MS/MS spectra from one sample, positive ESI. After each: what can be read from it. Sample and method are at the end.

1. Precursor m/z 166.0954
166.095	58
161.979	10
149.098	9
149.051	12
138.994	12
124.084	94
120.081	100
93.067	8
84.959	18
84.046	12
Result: Neutral losses: C2H2O to 124.084. By mass alone: 120.081 C8H10N+. No formula scored well. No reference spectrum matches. Eluted at 301 s.

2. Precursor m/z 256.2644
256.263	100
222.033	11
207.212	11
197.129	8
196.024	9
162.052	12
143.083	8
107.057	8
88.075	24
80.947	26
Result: Tentative composition C16H34NO+. A better scan would help confirm this. Eluted at 376 s.

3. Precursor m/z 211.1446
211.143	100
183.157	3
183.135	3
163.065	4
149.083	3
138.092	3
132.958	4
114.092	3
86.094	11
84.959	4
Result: C11H19N2O2+; most likely C11H18N2O2 as [M+H]+. No structure assigned. Eluted at 266 s.

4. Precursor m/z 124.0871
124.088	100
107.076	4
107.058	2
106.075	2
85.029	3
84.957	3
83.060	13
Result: The ion is C6H10N3+. A better scan would help confirm this. Eluted at 339 s.

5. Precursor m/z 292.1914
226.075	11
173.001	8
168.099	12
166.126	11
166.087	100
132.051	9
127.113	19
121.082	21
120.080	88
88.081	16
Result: [M+H]+ of C17H25NO3; probably Phe-C8:0, CCCCCCCC(=O)NC(Cc1ccccc1)C(=O)O or a near isomer. A better scan would help confirm this. Eluted at 233 s.
Candidates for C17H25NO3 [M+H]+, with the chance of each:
- Phe-C8:0, CCCCCCCC(=O)NC(Cc1ccccc1)C(=O)O (0.47)
- none of these (0.53)
Assigned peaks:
- 120.080 = C8H10N+
- 166.087 = C9H12NO2+

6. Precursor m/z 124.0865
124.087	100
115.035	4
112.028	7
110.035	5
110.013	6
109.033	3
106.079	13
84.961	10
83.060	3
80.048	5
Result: Tentative composition C6H10N3+. A better scan would help confirm this. Eluted at 220 s.

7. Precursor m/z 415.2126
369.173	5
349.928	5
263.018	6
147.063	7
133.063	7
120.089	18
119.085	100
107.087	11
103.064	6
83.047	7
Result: C24H31O6+; most likely C24H30O6 as [M+H]+. No structure assigned. Eluted at 245 s.
Assigned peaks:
- 119.085 = C9H11+

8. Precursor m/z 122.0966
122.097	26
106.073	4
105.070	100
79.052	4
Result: The ion is C8H12N+. A better scan would help confirm this. Eluted at 264 s.
Assigned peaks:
- 105.070 = C8H9+
- 122.097 = C8H12N+ precursor

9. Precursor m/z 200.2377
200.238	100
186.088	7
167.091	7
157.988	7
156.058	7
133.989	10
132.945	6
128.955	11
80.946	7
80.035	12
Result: Tentative composition C13H30N+. Eluted at 384 s.

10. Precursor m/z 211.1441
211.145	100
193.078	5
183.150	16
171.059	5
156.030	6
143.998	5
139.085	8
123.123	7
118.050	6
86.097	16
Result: C11H19N2O2+; most likely C11H18N2O2 as [M+H]+. No structure assigned. Eluted at 362 s.

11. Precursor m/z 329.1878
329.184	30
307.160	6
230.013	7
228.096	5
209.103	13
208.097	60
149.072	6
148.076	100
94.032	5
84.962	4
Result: C19H25N2O3+; most likely C19H24N2O3 as [M+H]+. No structure assigned. A better scan would help confirm this. Eluted at 214 s.
Assigned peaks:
- 148.076 = C9H10NO+
- 208.097 = C11H14NO3+
- 329.184 = C19H25N2O3+ precursor

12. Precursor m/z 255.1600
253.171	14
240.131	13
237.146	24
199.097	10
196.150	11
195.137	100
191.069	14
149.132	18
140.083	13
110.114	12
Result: Tentative composition C14H23O4+. Eluted at 208 s.

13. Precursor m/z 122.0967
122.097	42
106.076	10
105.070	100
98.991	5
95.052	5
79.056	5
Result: The ion is C8H12N+. A better scan would help confirm this. Eluted at 284 s.
Assigned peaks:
- 105.070 = C8H9+
- 122.097 = C8H12N+ precursor

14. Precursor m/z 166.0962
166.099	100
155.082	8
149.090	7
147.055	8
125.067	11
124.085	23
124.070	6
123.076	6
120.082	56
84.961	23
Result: Neutral losses: C2H2O to 124.085. No formula scored well. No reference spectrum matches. Eluted at 334 s.

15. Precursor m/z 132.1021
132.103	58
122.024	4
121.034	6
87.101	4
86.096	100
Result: Tentatively Leucine, CC(C)CC(N)C(=O)O or a related isomer (C6H13NO2, [M+H]+). Likely class: Carboxylic acids and derivatives. A better scan would help confirm this. Eluted at 287 s.
Candidates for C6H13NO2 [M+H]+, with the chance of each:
- Leucine, CC(C)CC(N)C(=O)O (0.57)
- Isoleucine, CCC(C)C(N)C(=O)O (0.06)
- none of these (0.37)
Assigned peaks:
- 86.096 = C5H12N+
- 132.103 = C6H14NO2+ precursor

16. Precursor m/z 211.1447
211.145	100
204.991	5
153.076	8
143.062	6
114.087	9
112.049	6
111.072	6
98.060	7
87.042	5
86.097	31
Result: C11H19N2O2+; most likely C11H18N2O2 as [M+H]+. No structure assigned. Eluted at 298 s.

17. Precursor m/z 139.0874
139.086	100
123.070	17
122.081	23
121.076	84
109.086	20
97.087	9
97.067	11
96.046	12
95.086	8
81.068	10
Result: C7H11N2O+; most likely C7H10N2O as [M+H]+. No structure assigned. Eluted at 208 s.

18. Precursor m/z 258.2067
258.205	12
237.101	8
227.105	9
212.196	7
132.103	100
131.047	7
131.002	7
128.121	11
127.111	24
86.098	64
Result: Tentatively Leu-C8:0, CCCCCCCC(=O)NC(CC(C)C)C(=O)O or a related isomer (C14H27NO3, [M+H]+). Likely class: Carboxylic acids and derivatives. A better scan would help confirm this. Eluted at 230 s.
Candidates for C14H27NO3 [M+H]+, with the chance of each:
- Leu-C8:0, CCCCCCCC(=O)NC(CC(C)C)C(=O)O (0.28)
- none of these (0.72)
Assigned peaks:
- 127.111 = C8H15O+
- 132.103 = C6H14NO2+
- 258.205 = C14H28NO3+ precursor

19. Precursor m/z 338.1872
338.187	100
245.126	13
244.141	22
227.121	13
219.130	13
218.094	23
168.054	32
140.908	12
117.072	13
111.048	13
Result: Tentative composition C20H24N3O2+. A better scan would help confirm this. Eluted at 214 s.

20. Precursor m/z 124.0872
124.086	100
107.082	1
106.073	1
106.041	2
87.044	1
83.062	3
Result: The ion is C6H10N3+. Eluted at 378 s.

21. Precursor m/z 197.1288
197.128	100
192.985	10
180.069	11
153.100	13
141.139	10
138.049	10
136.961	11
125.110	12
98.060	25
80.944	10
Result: Tentative composition C10H17N2O2+. Eluted at 327 s.

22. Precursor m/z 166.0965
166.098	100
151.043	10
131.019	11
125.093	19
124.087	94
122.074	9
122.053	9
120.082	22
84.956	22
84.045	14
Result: Neutral losses: C2H2O to 124.087. By mass alone: 124.087 C6H10N3+, 120.082 C8H10N+, 84.045 C4H6NO+. No formula scored well. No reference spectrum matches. Eluted at 366 s.

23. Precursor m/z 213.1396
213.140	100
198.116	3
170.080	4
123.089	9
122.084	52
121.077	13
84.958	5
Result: C14H17N2+; most likely C14H16N2 as [M+H]+. No structure assigned. A better scan would help confirm this. Eluted at 217 s.
Assigned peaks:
- 121.077 = C7H9N2+
- 122.084 = C7H10N2+•
- 213.140 = C14H17N2+ precursor

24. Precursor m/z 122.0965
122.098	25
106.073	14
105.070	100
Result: The ion is C8H12N+. Likely class: Benzene and substituted derivatives. A better scan would help confirm this. Eluted at 226 s.
Assigned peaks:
- 105.070 = C8H9+
- 122.098 = C8H12N+ precursor

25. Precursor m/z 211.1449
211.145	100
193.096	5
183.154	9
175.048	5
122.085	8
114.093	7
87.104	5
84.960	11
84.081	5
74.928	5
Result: Tentative composition C11H19N2O2+. Eluted at 220 s.

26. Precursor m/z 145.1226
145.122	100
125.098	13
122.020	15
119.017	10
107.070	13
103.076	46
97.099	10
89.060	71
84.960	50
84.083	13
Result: The ion is C8H17O2+. A better scan would help confirm this. Eluted at 214 s.

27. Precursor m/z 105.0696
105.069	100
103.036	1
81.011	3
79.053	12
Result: The ion is C8H9+. A better scan would help confirm this. Eluted at 233 s.

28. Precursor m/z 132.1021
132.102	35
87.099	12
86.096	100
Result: Tentatively Leucine, CC(C)CC(N)C(=O)O or a related isomer (C6H13NO2, [M+H]+). Likely class: Carboxylic acids and derivatives. A better scan would help confirm this. Eluted at 223 s.
Candidates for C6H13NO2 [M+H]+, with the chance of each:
- Leucine, CC(C)CC(N)C(=O)O (0.56)
- Isoleucine, CCC(C)C(N)C(=O)O (0.08)
- none of these (0.36)
Assigned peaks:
- 86.096 = C5H12N+
- 132.102 = C6H14NO2+ precursor

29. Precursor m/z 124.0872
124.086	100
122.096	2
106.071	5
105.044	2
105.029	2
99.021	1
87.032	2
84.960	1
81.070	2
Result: C6H10N3+; most likely C6H9N3 as [M+H]+. No structure assigned. Eluted at 315 s.

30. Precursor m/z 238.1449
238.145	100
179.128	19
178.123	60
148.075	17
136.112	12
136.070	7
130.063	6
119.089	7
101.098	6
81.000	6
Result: C13H20NO3+; most likely C13H19NO3 as [M+H]+. No structure assigned. Eluted at 206 s.
Assigned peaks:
- 136.112 = C9H14N+
- 148.075 = C9H10NO+
- 178.123 = C11H16NO+
- 238.145 = C13H20NO3+ precursor

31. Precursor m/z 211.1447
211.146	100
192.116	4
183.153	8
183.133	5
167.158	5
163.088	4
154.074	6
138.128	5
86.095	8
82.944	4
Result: The ion is C11H19N2O2+. Eluted at 331 s.

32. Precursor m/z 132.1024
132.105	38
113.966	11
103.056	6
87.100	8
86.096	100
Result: Tentatively Leucine, CC(C)CC(N)C(=O)O or a related isomer (C6H13NO2, [M+H]+). Likely class: Carboxylic acids and derivatives. Eluted at 317 s.
Candidates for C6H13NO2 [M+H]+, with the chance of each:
- Leucine, CC(C)CC(N)C(=O)O (0.61)
- Isoleucine, CCC(C)C(N)C(=O)O (0.07)
- none of these (0.32)
Assigned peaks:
- 86.096 = C5H12N+

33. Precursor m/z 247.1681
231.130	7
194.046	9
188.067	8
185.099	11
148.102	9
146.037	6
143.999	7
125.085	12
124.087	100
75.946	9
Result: Tentative composition C12H19N6+. A better scan would help confirm this. Eluted at 369 s.
Assigned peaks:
- 124.087 = C6H10N3+

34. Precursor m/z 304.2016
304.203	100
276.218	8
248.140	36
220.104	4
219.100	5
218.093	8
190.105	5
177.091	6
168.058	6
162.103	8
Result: C17H26N3O2+; most likely C17H25N3O2 as [M+H]+. No structure assigned. A better scan would help confirm this. Eluted at 218 s.
Assigned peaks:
- 162.103 = C9H12N3+
- 177.091 = C11H13O2+
- 218.093 = C11H12N3O2+
- 219.100 = C11H13N3O2+•
- 248.140 = C13H18N3O2+
- 304.203 = C17H26N3O2+ precursor

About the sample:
Organism: Escherichia coli
Instrument: maXis 4G
Preparation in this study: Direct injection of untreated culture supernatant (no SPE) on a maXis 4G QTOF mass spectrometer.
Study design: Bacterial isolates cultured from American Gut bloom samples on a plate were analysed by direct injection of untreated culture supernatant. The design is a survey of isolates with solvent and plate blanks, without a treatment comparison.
Method: direct injection, maXis 4G
Extract: untreated, no SPE
Material: culture supernatant
Setting: American Gut bloom isolates
Dataset: AMG Bloom Attack untreated supernatant
